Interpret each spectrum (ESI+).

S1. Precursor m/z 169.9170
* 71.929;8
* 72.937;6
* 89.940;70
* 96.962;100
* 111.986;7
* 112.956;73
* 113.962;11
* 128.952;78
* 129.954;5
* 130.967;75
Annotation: Reads as inorganic or metal-containing ion. Elutes at 12.3 min.

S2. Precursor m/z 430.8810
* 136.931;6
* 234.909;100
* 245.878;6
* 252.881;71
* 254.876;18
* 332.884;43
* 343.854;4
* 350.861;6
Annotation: Reads as inorganic or metal-containing ion. Elutes at 11.7 min.

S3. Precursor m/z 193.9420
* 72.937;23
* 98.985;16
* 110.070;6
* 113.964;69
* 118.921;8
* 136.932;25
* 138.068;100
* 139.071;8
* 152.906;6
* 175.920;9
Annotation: Reads as inorganic or metal-containing ion. Elutes at 11.9 min.

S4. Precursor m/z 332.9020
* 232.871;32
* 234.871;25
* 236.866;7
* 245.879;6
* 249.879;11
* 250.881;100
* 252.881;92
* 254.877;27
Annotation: Reads as inorganic or metal-containing ion. Elutes at 11.7 min.

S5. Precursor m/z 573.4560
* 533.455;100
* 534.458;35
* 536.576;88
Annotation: Reads as siloxane background ion. This scan alone may not settle the call. Elutes at 10.7 min.

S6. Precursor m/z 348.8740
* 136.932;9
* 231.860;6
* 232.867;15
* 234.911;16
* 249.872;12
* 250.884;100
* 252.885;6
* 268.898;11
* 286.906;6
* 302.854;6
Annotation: Reads as inorganic or metal-containing ion. Elutes at 11.7 min.

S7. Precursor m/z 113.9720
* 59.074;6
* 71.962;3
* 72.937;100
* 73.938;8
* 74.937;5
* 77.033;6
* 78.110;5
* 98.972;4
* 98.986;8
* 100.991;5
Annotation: Reads as inorganic or metal-containing ion. Elutes at 12.6 min.

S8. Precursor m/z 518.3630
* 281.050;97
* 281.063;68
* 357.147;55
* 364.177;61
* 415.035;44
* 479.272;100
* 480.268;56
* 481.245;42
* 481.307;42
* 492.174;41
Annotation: Reads as siloxane background ion. This scan alone may not settle the call. Elutes at 10.5 min.

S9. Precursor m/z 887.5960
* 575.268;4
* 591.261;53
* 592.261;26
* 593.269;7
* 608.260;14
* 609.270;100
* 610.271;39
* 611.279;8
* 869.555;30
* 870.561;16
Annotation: Reads as siloxane background ion. This scan alone may not settle the call. Elutes at 11.2 min.

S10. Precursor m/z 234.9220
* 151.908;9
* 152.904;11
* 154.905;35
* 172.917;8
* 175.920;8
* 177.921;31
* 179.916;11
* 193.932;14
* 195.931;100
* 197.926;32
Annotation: Reads as inorganic or metal-containing ion. Elutes at 11.6 min.

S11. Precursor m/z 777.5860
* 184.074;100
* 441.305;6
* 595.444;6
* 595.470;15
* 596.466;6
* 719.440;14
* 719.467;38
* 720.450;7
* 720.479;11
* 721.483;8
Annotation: A weak lead: SM 40:5;O3, C45H83N2O7P, [M+H-H2O]+. Elutes at 9.2 min.
Annotated peaks: 595.444 C35H64O5P+; 441.305 C20H46N2O6P+

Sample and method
Sample origin: Camellia sinensis
Material: green tea
Project: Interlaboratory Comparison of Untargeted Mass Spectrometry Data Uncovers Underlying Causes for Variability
Tags: natural products, green tea, comparison
